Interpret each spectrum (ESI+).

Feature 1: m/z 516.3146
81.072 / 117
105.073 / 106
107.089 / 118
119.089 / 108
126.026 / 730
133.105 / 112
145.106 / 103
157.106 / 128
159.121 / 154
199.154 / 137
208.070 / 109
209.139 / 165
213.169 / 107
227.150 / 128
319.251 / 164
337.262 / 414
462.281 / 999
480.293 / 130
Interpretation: Losses from the precursor: 2 H2O to 480.293, 3 H2O to 462.281. RT 5.5 min.

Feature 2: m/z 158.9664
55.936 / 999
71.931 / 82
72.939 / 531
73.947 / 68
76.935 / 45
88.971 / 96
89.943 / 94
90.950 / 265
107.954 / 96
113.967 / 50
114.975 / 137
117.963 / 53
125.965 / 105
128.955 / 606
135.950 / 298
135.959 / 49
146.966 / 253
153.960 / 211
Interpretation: Likely inorganic or metal-containing ion. Confidence 0.80. RT 4.6 min.

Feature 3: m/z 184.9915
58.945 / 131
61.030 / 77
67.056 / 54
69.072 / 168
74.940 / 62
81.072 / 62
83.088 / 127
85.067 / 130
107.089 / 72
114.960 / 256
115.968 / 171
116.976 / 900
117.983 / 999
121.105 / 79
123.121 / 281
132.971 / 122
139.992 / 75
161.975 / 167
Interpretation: Likely inorganic or metal-containing ion. Confidence 0.80. RT 5.7 min.

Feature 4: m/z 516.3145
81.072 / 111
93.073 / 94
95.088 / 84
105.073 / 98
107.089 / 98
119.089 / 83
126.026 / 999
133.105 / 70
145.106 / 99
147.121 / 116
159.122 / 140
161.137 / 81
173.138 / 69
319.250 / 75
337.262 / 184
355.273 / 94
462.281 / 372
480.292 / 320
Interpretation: Losses from the precursor: 2 H2O to 480.292, 3 H2O to 462.281. RT 5.1 min.

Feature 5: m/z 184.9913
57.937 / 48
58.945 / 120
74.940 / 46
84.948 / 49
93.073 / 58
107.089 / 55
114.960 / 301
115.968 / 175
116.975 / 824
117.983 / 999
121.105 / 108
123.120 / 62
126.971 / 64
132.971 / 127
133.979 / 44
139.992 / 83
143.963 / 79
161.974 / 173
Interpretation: Likely inorganic or metal-containing ion. Confidence 0.80. RT 5.6 min.

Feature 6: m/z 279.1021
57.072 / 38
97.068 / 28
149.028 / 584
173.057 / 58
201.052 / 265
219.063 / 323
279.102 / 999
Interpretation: Best ion formula, uncertain: C10H19N2O5S+. This spectrum alone may not be enough to confirm it. RT 4.6 min.

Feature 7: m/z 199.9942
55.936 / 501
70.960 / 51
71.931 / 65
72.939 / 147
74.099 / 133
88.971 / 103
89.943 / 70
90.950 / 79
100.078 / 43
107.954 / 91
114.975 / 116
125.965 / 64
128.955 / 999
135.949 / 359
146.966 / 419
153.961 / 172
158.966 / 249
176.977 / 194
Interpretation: Likely inorganic or metal-containing ion. Confidence 0.80. RT 4.6 min.

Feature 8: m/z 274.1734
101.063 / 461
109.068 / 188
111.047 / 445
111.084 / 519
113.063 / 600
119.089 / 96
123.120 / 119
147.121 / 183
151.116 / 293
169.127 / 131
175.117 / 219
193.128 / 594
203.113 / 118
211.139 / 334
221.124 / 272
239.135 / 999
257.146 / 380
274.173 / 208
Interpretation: Losses from the precursor: NH3 to 257.146, H2O + NH3 to 239.135. RT 4.6 min.

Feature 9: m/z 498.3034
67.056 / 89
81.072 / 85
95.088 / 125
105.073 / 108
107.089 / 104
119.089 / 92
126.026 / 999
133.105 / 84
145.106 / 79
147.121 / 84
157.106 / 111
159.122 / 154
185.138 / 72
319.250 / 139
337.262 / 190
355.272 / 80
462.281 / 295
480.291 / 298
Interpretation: Losses from the precursor: H2O to 480.291, 2 H2O to 462.281. RT 5.2 min.

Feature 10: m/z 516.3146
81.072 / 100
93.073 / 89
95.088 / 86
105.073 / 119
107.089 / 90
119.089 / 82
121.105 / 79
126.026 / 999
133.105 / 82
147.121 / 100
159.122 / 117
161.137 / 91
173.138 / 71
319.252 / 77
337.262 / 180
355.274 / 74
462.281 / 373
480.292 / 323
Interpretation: Losses from the precursor: 2 H2O to 480.292, 3 H2O to 462.281. RT 5.2 min.

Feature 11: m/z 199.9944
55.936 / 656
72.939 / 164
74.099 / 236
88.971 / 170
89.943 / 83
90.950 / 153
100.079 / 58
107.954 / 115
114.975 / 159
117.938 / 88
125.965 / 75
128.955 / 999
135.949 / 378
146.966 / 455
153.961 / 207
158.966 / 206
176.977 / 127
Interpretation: Likely inorganic or metal-containing ion. Confidence 0.80. RT 4.6 min.

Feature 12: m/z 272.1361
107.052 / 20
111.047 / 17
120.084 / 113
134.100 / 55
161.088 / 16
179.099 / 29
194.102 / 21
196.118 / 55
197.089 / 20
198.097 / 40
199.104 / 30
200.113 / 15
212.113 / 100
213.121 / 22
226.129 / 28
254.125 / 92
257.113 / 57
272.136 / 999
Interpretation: Losses from the precursor: H2O to 254.125. RT 5.6 min.

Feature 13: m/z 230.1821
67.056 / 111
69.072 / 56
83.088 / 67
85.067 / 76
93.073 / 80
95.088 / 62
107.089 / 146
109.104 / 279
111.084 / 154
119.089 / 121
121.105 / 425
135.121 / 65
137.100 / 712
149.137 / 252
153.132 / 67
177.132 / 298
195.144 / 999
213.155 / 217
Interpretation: Losses from the precursor: NH3 to 213.155, H2O + NH3 to 195.144. RT 5.5 min.

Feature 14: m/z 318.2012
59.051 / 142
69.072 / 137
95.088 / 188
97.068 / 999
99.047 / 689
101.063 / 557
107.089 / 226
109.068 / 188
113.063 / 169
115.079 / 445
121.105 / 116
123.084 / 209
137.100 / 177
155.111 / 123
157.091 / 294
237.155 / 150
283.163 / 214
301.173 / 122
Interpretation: Losses from the precursor: NH3 to 301.173, H2O + NH3 to 283.163. RT 5.2 min.

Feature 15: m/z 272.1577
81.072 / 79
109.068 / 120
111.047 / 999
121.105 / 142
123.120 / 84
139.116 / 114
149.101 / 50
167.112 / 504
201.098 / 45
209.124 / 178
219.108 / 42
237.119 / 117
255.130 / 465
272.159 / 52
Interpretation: Losses from the precursor: NH3 to 255.130, H2O + NH3 to 237.119. RT 4.5 min.

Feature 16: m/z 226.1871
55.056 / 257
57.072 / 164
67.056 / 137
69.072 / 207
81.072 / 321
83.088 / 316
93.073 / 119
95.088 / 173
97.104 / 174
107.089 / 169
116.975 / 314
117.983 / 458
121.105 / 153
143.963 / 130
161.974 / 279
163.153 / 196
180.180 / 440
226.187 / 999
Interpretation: No annotation. RT 5.6 min.

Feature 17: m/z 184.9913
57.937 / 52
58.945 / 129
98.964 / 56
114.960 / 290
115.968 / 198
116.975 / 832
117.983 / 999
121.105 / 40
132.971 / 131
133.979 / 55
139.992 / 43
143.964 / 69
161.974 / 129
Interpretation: Likely inorganic or metal-containing ion. Confidence 0.80. RT 5.4 min.

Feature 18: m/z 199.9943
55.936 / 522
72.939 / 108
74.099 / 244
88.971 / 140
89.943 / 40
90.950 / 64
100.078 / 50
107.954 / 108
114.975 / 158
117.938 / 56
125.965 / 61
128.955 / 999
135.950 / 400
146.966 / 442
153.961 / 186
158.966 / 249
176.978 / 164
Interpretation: Likely inorganic or metal-containing ion. Confidence 0.80. RT 4.7 min.

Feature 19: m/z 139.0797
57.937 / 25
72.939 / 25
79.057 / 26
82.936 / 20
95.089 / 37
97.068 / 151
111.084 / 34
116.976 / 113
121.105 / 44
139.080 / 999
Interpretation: Losses from the precursor: CO to 111.084, CO2 to 95.089. RT 5.6 min.

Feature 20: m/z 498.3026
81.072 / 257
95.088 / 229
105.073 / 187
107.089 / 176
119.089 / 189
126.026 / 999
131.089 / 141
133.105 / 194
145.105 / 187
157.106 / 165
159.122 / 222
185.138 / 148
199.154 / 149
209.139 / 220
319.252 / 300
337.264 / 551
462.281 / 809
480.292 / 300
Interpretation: Losses from the precursor: H2O to 480.292, 2 H2O to 462.281. RT 5.5 min.

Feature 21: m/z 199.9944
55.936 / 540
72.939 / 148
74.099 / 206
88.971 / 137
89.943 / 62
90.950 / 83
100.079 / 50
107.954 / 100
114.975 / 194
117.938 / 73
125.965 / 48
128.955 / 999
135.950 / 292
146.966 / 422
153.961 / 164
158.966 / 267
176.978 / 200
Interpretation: Likely inorganic or metal-containing ion. Confidence 0.80. RT 4.5 min.

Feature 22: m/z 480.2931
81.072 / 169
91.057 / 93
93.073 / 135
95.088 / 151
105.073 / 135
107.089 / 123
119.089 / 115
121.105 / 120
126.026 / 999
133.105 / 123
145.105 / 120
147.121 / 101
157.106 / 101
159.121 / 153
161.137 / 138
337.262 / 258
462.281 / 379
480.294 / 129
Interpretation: Best ion formula, uncertain: C22H46N3O4S2+. Another ion of the same compound would help confirm this. RT 5.3 min.

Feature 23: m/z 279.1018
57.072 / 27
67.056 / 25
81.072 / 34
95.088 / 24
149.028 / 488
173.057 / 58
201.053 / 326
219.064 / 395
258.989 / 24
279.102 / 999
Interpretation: Best ion formula, uncertain: C10H19N2O5S+. This spectrum alone may not be enough to confirm it. RT 5.7 min.

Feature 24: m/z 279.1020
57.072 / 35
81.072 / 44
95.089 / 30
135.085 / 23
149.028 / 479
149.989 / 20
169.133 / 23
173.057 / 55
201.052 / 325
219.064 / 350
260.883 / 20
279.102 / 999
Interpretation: Best ion formula, uncertain: C10H19N2O5S+. This spectrum alone may not be enough to confirm it. RT 5.2 min.

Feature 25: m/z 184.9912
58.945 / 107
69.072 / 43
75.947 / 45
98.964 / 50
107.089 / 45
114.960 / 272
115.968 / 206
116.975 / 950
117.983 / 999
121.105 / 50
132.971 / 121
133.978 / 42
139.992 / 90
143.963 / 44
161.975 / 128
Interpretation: Likely inorganic or metal-containing ion. Confidence 0.80. RT 5.6 min.

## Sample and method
Organism or sample type: Mus musculus
MS platform: Q Exactive
Dataset: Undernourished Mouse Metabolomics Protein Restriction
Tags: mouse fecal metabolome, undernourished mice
